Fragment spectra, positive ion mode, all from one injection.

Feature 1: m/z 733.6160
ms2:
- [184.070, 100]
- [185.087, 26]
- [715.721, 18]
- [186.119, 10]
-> Ion formula probably C41H84N2O6P+. What was isolated is the M+2 isotope of that ion. RT 1236 s.

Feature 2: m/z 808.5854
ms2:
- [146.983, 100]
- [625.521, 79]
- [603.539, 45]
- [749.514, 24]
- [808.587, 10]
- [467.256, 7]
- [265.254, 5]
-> Ion formula C44H84NNaO8P+; adduct and structure open. Likely class: Glycerophospholipids. RT 1245 s.
Peak assignments: 146.983 C2H5NaO4P+; 265.254 C18H33O+; 467.256 C23H41NaO6P+; 603.539 C39H71O4+; 749.514 C41H75NaO8P+; 808.587 C44H84NNaO8P+ precursor

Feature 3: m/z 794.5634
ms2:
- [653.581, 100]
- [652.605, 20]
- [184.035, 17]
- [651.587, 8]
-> Ion formula probably C45H79NO8P+. What was isolated is the M+2 isotope of that ion. RT 1249 s.

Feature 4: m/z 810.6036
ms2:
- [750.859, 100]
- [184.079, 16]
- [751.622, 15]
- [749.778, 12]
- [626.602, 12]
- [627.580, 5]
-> Ion formula probably C46H85NO8P+. Much of the strong signal is not assigned to this ion. RT 1250 s.

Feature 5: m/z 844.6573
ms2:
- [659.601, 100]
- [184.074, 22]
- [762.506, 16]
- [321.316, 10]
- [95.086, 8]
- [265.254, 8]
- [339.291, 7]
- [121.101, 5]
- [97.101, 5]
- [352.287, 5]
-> Fragments with one fitting formula: 97.101 C7H13+, 95.086 C7H11+. RT 1257 s.

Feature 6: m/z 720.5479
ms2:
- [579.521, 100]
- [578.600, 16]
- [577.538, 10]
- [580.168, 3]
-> Ion formula probably C39H77NO8P+. What was isolated is the M+2 isotope of that ion. RT 1262 s.

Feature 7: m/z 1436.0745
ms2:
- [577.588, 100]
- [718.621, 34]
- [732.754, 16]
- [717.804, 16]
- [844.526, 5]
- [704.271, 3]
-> Ion formula probably C78H153N2O16P2+. This ion alone may not settle the call. Much of the strong signal is not assigned to this ion. RT 1262 s.

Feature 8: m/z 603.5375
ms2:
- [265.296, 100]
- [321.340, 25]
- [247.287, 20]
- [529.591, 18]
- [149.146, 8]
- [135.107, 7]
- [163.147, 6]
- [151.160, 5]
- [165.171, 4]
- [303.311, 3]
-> Ion formula C39H71O4+; adduct and structure open. A better scan would help confirm this. Much of the strong signal is not assigned to this ion. RT 1266 s.

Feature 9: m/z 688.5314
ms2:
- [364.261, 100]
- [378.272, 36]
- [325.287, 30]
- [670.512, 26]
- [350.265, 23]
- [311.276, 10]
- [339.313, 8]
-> Ion formula probably C38H75NO7P+. A better scan would help confirm this. RT 1270 s.

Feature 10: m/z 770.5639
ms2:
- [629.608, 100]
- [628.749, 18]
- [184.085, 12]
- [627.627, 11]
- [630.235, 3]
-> Ion formula probably C43H79NO8P+. What was isolated is the M+2 isotope of that ion. RT 1274 s.

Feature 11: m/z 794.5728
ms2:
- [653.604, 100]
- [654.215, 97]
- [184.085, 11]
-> Ion formula probably C45H81NO8P+. RT 1275 s.

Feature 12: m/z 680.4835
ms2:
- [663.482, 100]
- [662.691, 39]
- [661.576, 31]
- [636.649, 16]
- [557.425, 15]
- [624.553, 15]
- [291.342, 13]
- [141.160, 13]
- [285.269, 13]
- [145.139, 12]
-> Ion formula C42H67NO4P+; adduct and structure open. This ion alone may not settle the call. Much of the strong signal is not assigned to this ion. RT 1280 s.

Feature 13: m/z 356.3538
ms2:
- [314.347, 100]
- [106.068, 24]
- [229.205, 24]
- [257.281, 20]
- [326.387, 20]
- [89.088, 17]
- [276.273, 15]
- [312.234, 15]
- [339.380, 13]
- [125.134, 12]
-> Ion formula C22H46NO2+; adduct and structure open. Much of the strong signal is not assigned to this ion. RT 1286 s.

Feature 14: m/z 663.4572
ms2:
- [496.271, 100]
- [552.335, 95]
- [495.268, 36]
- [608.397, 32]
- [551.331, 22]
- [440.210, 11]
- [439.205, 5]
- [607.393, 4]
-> [M+H]+ of C42H63O4P, probably Tris(2,4-di-tert-butylphenyl)phosphate, CC(C)(C)c1ccc(OP(=O)(Oc2ccc(C(C)(C)C)cc2C(C)(C)C)Oc2ccc(C(C)(C)C)cc2C(C)(C)C)c(C(C)(C)C)c1. RT 1289 s.

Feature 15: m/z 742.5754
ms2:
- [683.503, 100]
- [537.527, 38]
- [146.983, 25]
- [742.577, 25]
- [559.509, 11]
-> C40H82NNaO7P+; most likely C40H82NO7P as [M+Na]+. No structure assigned. Likely class: Glycerophospholipids. RT 1298 s.
Peak assignments: 146.983 C2H5NaO4P+; 537.527 C35H69O3+; 559.509 C35H68NaO3+; 683.503 C37H73NaO7P+; 742.577 C40H82NNaO7P+ precursor

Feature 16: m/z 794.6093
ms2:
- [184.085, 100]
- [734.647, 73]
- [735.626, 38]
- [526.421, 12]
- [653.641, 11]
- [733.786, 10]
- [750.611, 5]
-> Ion formula probably C46H85NO7P+. A better scan would help confirm this. RT 1302 s.

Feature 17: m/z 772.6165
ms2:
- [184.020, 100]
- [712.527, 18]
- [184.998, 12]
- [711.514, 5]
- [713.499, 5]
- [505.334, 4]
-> Ion formula probably C44H85NO7P+. What was isolated is the M+2 isotope of that ion. RT 1303 s.

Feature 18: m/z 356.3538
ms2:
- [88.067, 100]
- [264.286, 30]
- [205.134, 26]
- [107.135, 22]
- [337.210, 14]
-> Ion formula C22H46NO2+; adduct and structure open. Much of the strong signal is not assigned to this ion. RT 1307 s.

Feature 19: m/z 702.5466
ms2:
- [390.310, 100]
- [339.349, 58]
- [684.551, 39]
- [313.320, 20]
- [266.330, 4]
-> Ion formula probably C39H77NO7P+. A better scan would help confirm this. RT 1310 s.

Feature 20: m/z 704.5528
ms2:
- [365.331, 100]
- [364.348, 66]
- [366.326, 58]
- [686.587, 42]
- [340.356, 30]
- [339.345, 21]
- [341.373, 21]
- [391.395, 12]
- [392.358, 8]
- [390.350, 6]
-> Ion formula probably C39H77NO7P+. What was isolated is the M+2 isotope of that ion. RT 1314 s.

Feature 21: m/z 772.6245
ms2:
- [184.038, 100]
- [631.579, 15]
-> Ion formula probably C44H87NO7P+. A better scan would help confirm this. RT 1321 s.
Peak assignments: 184.038 C4H11NO5P+

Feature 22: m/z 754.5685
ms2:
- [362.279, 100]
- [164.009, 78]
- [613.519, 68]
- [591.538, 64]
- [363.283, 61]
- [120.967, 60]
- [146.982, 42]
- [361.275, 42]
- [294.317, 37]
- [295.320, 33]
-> Not annotated. RT 1323 s.

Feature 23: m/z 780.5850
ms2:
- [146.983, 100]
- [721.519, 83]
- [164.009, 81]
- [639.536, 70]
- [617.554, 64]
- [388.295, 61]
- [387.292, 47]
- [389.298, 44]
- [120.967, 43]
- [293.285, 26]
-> No confident match or formula. RT 1326 s.

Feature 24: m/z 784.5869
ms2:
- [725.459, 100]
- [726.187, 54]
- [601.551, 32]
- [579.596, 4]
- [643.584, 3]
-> Ion formula probably C42H84NNaO8P+. A better scan would help confirm this. Much of the strong signal is not assigned to this ion. RT 1328 s.

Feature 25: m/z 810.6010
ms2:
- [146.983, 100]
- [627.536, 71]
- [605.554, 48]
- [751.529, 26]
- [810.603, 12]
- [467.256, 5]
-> Ion formula probably C44H86NNaO8P+. A better scan would help confirm this. RT 1337 s.
Peak assignments: 146.983 C2H5NaO4P+; 467.256 C23H41NaO6P+; 605.554 C39H73O4+; 751.529 C41H77NaO8P+; 810.603 C44H86NNaO8P+ precursor

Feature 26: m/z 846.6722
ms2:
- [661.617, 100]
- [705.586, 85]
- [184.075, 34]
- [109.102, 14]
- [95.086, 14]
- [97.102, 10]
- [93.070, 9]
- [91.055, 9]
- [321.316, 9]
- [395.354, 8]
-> Fragments with one fitting formula: 109.102 C8H13+, 97.102 C7H13+, 95.086 C7H11+, 93.070 C7H9+, 91.055 C7H7+. RT 1339 s.

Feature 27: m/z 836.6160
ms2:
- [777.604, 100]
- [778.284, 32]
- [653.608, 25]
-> C46H88NNaO8P+; most likely C46H88NO8P as [M+Na]+. No structure assigned. Likely class: Glycerophospholipids. A better scan would help confirm this. RT 1340 s.

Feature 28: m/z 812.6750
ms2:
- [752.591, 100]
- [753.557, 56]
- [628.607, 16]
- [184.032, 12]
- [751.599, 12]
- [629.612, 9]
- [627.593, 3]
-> Ion formula probably C47H92N2O6P+. What was isolated is the M+1 isotope of that ion. RT 1343 s.

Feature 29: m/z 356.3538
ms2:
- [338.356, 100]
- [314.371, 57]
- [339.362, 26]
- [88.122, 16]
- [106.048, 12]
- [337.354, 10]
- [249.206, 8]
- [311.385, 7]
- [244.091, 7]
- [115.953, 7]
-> Ion formula probably C22H46NO2+. Much of the strong signal is not assigned to this ion. RT 1343 s.

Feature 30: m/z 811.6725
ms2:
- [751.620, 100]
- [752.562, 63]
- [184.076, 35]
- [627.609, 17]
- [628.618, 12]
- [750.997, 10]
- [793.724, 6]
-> Ion formula C47H92N2O6P+; adduct and structure open. A better scan would help confirm this. RT 1346 s.

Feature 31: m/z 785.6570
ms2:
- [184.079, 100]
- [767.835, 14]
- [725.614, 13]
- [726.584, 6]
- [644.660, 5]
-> Ion formula C45H90N2O6P+; adduct and structure open. Much of the strong signal is not assigned to this ion. RT 1347 s.

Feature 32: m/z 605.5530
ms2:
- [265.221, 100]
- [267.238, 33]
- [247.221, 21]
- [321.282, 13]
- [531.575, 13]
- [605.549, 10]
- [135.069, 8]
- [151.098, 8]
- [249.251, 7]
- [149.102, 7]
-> Ion formula C39H73O4+; adduct and structure open. A better scan would help confirm this. Much of the strong signal is not assigned to this ion. RT 1350 s.

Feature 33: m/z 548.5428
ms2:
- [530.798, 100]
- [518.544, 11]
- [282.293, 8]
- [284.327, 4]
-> Ion formula C36H70NO2+; adduct and structure open. A better scan would help confirm this. Much of the strong signal is not assigned to this ion. RT 1354 s.

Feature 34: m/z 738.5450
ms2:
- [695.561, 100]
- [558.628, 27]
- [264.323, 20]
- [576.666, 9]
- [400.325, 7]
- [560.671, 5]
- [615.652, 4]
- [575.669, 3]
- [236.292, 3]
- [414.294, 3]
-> Ion formula C40H78NNaO7P+; adduct and structure open. A better scan would help confirm this. RT 1361 s.

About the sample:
Species: Homo sapiens
Instrument: LTQ Orbitrap Velos
Preparation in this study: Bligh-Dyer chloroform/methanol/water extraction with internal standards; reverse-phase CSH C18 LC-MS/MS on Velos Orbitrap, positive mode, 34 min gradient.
Time: 48 h
Material: cells
Treatment: viral protein NSP2 plasmid
Strain: HEK293T
Study: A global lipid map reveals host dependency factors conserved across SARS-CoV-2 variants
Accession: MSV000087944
